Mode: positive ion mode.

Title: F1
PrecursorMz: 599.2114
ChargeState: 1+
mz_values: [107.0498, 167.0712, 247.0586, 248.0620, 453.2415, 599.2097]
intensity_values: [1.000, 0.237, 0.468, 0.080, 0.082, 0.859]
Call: Ion formula probably C29H36NaO12+. Confidence 0.84. Elutes at 16.9 min.
Peak assignments: 599.2097 C29H36NaO12+ (precursor); 247.0586 C11H12NaO5+; 167.0712 C9H11O3+; 107.0498 C7H7O+

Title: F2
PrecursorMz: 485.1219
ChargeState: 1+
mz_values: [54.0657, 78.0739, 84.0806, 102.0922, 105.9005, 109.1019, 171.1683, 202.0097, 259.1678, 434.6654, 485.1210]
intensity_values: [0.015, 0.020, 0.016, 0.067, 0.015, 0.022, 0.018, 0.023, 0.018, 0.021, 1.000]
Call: Fragments with one fitting formula: 109.1019 C8H13+, 102.0922 C5H12NO+. No confident formula. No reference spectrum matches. Elutes at 16.9 min.

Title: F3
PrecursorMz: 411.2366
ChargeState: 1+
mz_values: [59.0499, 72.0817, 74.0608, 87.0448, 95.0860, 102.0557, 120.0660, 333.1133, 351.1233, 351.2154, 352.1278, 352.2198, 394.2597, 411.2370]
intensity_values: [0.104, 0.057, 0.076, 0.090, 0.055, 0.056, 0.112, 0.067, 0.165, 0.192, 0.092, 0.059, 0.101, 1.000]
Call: Likely formula C20H36O7 ([M+Na]+, ion C20H36NaO7+). Elutes at 16.9 min.

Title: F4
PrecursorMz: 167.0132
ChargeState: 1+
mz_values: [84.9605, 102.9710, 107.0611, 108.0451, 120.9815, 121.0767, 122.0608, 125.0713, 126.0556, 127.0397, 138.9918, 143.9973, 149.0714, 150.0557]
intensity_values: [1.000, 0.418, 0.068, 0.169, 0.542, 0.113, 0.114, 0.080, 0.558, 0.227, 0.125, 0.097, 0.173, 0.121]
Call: Likely calcium adduct ion: CaC5H7N2O2+. Confidence 0.65. Elutes at 16.9 min.

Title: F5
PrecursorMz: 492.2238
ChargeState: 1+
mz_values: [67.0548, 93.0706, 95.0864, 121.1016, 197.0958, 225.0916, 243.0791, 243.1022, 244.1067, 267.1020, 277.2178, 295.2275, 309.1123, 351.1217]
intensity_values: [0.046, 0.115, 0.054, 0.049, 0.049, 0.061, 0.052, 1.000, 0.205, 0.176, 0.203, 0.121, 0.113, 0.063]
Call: Fragments with one fitting formula: 95.0864 C7H11+, 93.0706 C7H9+. No confident formula. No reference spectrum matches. Elutes at 16.9 min.

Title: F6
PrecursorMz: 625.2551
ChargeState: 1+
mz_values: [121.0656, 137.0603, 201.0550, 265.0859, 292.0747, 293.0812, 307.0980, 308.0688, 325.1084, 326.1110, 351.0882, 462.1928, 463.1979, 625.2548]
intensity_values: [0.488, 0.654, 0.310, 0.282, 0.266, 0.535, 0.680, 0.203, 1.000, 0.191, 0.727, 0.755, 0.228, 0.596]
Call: Likely Grossamide or its isomer, COc1cc(C2Oc3c(OC)cc(C=CC(=O)NCCc4ccc(O)cc4)cc3C2C(=O)NCCc2ccc(O)cc2)ccc1O or a close isomer (C36H36N2O8, [M+H]+). Class: 2-arylbenzofuran flavonoids. Confidence 0.89. Elutes at 17.0 min.
Peak assignments: 625.2548 C36H37N2O8+ (precursor); 462.1928 C27H28NO6+; 351.0882 C20H15O6+; 325.1084 C19H17O5+; 308.0688 C18H12O5+•; 307.0980 C19H15O4+; 292.0747 C18H12O4+•; 201.0550 C12H9O3+; 137.0603 C8H9O2+; 121.0656 C8H9O+
Structure candidates for C36H36N2O8 [M+H]+, most likely first: Grossamide or its isomer, COc1cc(C2Oc3c(OC)cc(C=CC(=O)NCCc4ccc(O)cc4)cc3C2C(=O)NCCc2ccc(O)cc2)ccc1O, p=49%; COc1cc(C=C(Oc2ccc(C=CC(=O)NCCc3ccc(O)cc3)cc2OC)C(=O)NCCc2ccc(O)cc2)ccc1O, p=3%; not listed, p=48%

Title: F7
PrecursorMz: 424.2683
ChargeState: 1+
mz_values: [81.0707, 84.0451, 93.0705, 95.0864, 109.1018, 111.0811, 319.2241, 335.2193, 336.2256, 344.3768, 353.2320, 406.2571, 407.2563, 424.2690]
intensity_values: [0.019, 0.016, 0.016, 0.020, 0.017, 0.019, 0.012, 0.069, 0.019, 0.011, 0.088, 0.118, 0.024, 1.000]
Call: Likely formula C21H39NO6 ([M+Na]+, ion C21H39NNaO6+). Elutes at 17.0 min.

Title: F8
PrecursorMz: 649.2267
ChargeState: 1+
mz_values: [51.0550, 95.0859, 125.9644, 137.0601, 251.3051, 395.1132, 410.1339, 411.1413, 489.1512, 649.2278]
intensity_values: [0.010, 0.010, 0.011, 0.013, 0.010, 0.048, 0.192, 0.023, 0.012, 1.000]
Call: Ion formula probably C33H38NaO12+. Elutes at 17.0 min.

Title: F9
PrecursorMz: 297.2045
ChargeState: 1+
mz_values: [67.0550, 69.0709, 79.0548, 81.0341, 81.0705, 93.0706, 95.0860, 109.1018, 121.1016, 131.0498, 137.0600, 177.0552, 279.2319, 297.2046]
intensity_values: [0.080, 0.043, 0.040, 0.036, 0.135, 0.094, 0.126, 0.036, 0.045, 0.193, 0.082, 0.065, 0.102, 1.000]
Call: Likely formula C15H30O4 ([M+Na]+, ion C15H30NaO4+). Confidence 0.86. Elutes at 17.0 min.
Peak assignments: 297.2046 C15H30NaO4+ (precursor); 121.1016 C9H13+; 109.1018 C8H13+; 95.0860 C7H11+; 93.0706 C7H9+; 81.0705 C6H9+; 81.0341 C5H5O+; 79.0548 C6H7+; 69.0709 C5H9+; 67.0550 C5H7+

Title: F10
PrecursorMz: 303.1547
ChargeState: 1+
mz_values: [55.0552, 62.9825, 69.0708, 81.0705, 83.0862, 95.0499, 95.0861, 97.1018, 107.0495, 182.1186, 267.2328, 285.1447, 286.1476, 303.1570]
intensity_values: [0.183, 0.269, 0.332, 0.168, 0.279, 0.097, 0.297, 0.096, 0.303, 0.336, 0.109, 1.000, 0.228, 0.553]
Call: Precursor loses H2O to 285.1447. Fragments with one fitting formula: 107.0495 C7H7O+, 97.1018 C7H13+, 95.0861 C7H11+, 95.0499 C6H7O+, 83.0862 C6H11+, 81.0705 C6H9+. No confident formula. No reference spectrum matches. Elutes at 17.0 min.

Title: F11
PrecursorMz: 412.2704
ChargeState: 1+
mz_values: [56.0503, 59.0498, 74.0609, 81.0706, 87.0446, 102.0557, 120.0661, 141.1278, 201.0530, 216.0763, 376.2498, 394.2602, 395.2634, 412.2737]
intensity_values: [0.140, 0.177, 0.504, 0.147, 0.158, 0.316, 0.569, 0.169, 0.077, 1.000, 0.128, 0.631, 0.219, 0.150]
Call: Likely formula C22H37NO6 ([M+H]+, ion C22H38NO6+). Class: Carboxylic acids and derivatives. Confidence 0.82. Elutes at 17.0 min.
Peak assignments: 412.2737 C22H38NO6+ (precursor); 394.2602 C22H36NO5+ (loss of H2O); 376.2498 C22H34NO4+ (loss of 2 H2O); 141.1278 C9H17O+; 120.0661 C4H10NO3+; 102.0557 C4H8NO2+; 87.0446 C4H7O2+; 81.0706 C6H9+; 74.0609 C3H8NO+; 59.0498 C3H7O+; 56.0503 C3H6N+

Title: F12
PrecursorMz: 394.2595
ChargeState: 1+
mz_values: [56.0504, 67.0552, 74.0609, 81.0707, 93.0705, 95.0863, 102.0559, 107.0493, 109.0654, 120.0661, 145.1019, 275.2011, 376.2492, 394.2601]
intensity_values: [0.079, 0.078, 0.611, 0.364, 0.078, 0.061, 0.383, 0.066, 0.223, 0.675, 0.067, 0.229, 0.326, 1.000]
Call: Likely formula C22H35NO5 ([M+H]+, ion C22H36NO5+). Confidence 0.79. Elutes at 17.1 min.
Peak assignments: 394.2601 C22H36NO5+ (precursor); 376.2492 C22H34NO4+ (loss of H2O); 275.2011 C18H27O2+; 145.1019 C11H13+; 120.0661 C4H10NO3+; 109.0654 C7H9O+; 107.0493 C7H7O+; 102.0559 C4H8NO2+; 95.0863 C7H11+; 93.0705 C7H9+; 81.0707 C6H9+; 74.0609 C3H8NO+; 67.0552 C5H7+; 56.0504 C3H6N+

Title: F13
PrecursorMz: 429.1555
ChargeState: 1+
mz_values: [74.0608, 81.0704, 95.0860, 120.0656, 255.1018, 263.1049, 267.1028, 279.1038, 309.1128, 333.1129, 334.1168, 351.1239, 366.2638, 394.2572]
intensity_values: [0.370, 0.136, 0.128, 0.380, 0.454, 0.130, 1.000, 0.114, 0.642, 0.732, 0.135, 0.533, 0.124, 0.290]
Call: The ion is C23H25O8+. Elutes at 17.1 min.

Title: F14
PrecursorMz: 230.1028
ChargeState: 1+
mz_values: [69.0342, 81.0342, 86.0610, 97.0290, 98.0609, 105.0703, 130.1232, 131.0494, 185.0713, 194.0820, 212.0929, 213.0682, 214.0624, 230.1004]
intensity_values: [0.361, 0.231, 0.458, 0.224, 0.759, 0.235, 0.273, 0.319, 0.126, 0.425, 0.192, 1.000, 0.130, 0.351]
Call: The ion is C10H16NO5+. Confidence 0.99. Elutes at 17.1 min.
Peak assignments: 212.0929 C10H14NO4+ (loss of H2O); 194.0820 C10H12NO3+ (loss of 2 H2O); 131.0494 C9H7O+ (loss of CH9NO4); 130.1232 C7H16NO+ (loss of C3O4); 105.0703 C8H9+; 98.0609 C5H8NO+; 97.0290 C5H5O2+; 86.0610 C4H8NO+; 81.0342 C5H5O+; 69.0342 C4H5O+

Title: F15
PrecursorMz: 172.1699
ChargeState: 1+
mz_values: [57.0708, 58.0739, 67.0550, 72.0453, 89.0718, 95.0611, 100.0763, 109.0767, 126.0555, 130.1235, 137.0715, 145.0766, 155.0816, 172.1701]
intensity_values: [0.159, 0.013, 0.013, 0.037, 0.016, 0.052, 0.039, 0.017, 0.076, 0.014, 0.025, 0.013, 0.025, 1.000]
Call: Tentatively N,N-Dimethyloctanamide, CCCCCCCC(=O)N(C)C or a related isomer (C10H21NO, [M+H]+). Confidence 0.54. Elutes at 17.1 min.
Peak assignments: 172.1701 C10H22NO+ (precursor); 130.1235 C7H16NO+ (loss of C3H6); 100.0763 C5H10NO+ (loss of C5H12); 72.0453 C3H6NO+; 67.0550 C5H7+; 57.0708 C4H9+
Structure candidates for C10H21NO [M+H]+, most likely first: N,N-Dimethyloctanamide, CCCCCCCC(=O)N(C)C, p=38%; not listed, p=62%

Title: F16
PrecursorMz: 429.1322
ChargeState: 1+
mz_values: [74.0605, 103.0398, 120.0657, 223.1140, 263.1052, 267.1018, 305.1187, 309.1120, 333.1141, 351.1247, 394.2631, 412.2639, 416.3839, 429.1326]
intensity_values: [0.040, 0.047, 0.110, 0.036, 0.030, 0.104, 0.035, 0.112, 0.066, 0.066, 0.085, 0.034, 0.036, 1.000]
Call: Fragments with one fitting formula: 120.0657 C4H10NO3+, 103.0398 C4H7O3+, 74.0605 C3H8NO+. No confident formula. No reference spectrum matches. Elutes at 17.1 min.

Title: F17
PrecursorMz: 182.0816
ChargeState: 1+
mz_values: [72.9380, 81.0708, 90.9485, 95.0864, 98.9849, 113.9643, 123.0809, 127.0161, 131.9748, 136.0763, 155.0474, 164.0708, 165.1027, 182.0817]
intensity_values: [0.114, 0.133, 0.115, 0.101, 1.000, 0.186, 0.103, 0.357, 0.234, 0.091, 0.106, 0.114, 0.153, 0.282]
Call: Ion formula probably C9H12NO3+. The call may need more than this one scan. Some main peaks are unassigned, so the spectrum may be mixed. Elutes at 17.1 min.

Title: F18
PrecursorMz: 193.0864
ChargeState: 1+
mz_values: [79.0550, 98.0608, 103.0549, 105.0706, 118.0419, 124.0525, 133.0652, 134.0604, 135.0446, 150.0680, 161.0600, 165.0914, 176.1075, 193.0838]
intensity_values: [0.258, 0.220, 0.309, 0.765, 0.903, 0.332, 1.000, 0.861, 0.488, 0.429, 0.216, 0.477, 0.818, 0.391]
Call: Likely formula C11H12O3 ([M+H]+, ion C11H13O3+). Confidence 0.74. Elutes at 17.1 min.
Peak assignments: 165.0914 C10H13O2+ (loss of CO); 161.0600 C10H9O2+ (loss of CH4O); 150.0680 C9H10O2+•; 135.0446 C8H7O2+ (loss of C3H6O); 133.0652 C9H9O+ (loss of C2H4O2); 124.0525 C7H8O2+•; 118.0419 C8H6O+•; 105.0706 C8H9+ (loss of C3H4O3); 103.0549 C8H7+ (loss of C3H6O3); 79.0550 C6H7+

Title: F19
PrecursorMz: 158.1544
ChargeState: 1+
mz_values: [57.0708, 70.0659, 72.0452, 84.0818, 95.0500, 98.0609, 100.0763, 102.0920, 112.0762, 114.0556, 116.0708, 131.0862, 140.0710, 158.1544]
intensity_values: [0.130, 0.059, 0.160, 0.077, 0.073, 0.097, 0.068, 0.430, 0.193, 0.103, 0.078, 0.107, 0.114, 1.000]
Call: Likely formula C9H19NO ([M+H]+, ion C9H20NO+). Confidence 0.78. Elutes at 17.1 min.
Peak assignments: 158.1544 C9H20NO+ (precursor); 102.0920 C5H12NO+ (loss of C4H8); 100.0763 C5H10NO+ (loss of C4H10); 84.0818 C5H10N+ (loss of C4H10O); 72.0452 C3H6NO+ (loss of C6H14); 70.0659 C4H8N+ (loss of C5H12O); 57.0708 C4H9+

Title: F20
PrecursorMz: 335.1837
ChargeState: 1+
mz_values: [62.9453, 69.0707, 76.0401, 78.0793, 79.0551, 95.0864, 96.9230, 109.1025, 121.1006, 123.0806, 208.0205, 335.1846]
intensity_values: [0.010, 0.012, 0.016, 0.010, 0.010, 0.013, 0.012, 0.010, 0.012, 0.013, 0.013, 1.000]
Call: The ion is C17H28NaO5+. Another ion of the same compound would help confirm this. Elutes at 17.1 min.

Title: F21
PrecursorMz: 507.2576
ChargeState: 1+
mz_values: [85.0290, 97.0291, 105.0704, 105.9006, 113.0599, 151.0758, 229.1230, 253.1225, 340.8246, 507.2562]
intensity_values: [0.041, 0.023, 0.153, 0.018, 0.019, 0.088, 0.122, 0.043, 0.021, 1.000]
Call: Fragments with one fitting formula: 113.0599 C6H9O2+, 105.0704 C8H9+, 97.0291 C5H5O2+, 85.0290 C4H5O2+. No confident formula. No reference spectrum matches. Elutes at 17.1 min.

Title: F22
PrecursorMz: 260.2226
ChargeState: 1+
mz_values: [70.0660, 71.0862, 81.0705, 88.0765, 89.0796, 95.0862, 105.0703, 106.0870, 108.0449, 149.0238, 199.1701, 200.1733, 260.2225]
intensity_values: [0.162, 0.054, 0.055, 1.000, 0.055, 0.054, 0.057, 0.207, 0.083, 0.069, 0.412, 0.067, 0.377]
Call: Likely formula C14H29NO3 ([M+H]+, ion C14H30NO3+). Class: Fatty Acyls. Confidence 0.98. Elutes at 17.1 min.
Peak assignments: 260.2225 C14H30NO3+ (precursor); 199.1701 C12H23O2+ (loss of C2H7NO); 106.0870 C4H12NO2+; 105.0703 C8H9+; 95.0862 C7H11+; 88.0765 C4H10NO+; 81.0705 C6H9+; 71.0862 C5H11+; 70.0660 C4H8N+
Structure candidates for C14H29NO3 [M+H]+, most likely first: N,N-bis(2-hydroxyethyl)decanamide, CCCCCCCCCC(=O)N(CCO)CCO, p=30%; 2-(2-hydroxyethylamino)ethyl decanoate, CCCCCCCCCC(=O)OCCNCCO, p=12%; not listed, p=58%

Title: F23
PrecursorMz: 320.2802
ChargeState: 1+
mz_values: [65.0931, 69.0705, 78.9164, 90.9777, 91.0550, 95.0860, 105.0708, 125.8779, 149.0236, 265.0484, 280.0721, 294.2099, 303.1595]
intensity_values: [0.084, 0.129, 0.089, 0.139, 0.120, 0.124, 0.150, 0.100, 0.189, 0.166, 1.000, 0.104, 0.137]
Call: Fragments with one fitting formula: 105.0708 C8H9+, 95.0860 C7H11+, 91.0550 C7H7+, 69.0705 C5H9+. No confident formula. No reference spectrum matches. Elutes at 17.1 min.

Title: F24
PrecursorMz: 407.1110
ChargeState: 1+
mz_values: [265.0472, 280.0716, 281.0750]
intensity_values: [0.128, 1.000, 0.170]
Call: Ion formula probably C21H20NaO7+. Confidence 0.61. Elutes at 17.2 min.
Peak assignments: 280.0716 C15H13NaO4+•

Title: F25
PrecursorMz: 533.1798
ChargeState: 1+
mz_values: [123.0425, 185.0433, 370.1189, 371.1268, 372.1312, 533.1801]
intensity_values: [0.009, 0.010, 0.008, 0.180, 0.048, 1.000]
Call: Ion formula probably C28H30NaO9+. Confidence 0.68. Elutes at 17.2 min.
Peak assignments: 533.1801 C28H30NaO9+ (precursor); 371.1268 C22H20NaO4+; 185.0433 C6H10NaO5+; 123.0425 C5H8NaO2+

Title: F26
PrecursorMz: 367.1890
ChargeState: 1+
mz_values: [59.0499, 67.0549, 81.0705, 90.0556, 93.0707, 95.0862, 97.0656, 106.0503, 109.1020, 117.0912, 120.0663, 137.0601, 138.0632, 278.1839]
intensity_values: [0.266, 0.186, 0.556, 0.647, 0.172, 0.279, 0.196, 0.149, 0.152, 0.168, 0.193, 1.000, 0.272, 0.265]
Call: Ion formula probably C21H28NaO4+. Confidence 0.51. Elutes at 17.2 min.
Peak assignments: 137.0601 C8H9O2+; 117.0912 C6H13O2+; 109.1020 C8H13+; 97.0656 C6H9O+; 95.0862 C7H11+; 93.0707 C7H9+; 81.0705 C6H9+; 67.0549 C5H7+; 59.0499 C3H7O+

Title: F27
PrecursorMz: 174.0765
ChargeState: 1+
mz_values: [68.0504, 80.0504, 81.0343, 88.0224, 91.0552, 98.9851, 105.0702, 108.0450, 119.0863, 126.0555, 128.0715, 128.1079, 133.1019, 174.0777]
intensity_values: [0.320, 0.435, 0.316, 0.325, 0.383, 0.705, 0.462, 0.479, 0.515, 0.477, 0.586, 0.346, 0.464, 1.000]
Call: Ion formula probably C7H12NO4+. Elutes at 17.2 min.

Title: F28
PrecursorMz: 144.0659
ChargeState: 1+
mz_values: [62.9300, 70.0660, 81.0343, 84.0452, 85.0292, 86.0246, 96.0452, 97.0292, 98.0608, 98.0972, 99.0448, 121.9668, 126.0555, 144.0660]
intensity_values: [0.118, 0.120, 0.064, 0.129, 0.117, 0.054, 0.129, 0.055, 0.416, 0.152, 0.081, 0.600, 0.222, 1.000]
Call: The ion is C6H10NO3+. May be an in-source fragment. Confidence 1.00. Elutes at 17.2 min.
Peak assignments: 144.0660 C6H10NO3+ (precursor); 126.0555 C6H8NO2+ (loss of H2O); 99.0448 C5H7O2+ (loss of CH3NO); 98.0608 C5H8NO+ (loss of CH2O2); 97.0292 C5H5O2+ (loss of CH5NO); 96.0452 C5H6NO+ (loss of CH4O2); 86.0246 C3H4NO2+ (loss of C3H6O); 85.0292 C4H5O2+ (loss of C2H5NO); 84.0452 C4H6NO+ (loss of C2H4O2); 81.0343 C5H5O+ (loss of CH5NO2); 70.0660 C4H8N+ (loss of C2H2O3)

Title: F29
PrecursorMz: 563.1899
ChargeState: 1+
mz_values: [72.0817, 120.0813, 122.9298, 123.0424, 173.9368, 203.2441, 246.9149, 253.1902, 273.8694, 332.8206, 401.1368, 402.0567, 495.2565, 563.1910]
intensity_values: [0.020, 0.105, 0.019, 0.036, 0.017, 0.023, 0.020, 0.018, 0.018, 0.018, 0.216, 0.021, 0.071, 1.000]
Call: Fragments with one fitting formula: 120.0813 C8H10N+. Commonly read as 120.0813 (phenylalanine immonium), though other structures fit. No confident formula. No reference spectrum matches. Elutes at 17.2 min.

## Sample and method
Sample origin: Cyrtopodium glutiniferum
Mass spectrometer: Q Exactive Plus
Preparation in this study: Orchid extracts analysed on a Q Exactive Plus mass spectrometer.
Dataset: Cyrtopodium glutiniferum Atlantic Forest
